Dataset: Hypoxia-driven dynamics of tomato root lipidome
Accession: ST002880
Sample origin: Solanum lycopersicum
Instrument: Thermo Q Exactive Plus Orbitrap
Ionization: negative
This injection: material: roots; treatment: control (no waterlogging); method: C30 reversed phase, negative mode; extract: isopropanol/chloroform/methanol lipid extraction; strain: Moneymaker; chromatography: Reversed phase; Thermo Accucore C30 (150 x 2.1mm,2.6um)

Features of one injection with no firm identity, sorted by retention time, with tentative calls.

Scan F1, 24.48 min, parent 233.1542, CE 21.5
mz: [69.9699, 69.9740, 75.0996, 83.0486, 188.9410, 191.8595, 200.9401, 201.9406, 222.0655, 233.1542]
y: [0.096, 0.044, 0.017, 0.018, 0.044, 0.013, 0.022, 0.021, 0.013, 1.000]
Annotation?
Likely inorganic or metal-containing ion. A better scan would help confirm this. Confidence 0.78.

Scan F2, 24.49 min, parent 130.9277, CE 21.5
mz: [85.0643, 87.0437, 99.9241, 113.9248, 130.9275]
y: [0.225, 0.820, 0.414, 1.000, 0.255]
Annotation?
Likely inorganic or metal-containing ion. Confidence 0.80. The spectrum may be mixed.

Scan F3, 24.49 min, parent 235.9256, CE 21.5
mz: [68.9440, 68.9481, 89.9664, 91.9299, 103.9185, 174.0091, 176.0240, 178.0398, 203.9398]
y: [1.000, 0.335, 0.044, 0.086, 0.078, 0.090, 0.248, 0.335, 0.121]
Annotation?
Likely inorganic or metal-containing ion. A better scan would help confirm this. Confidence 0.78.
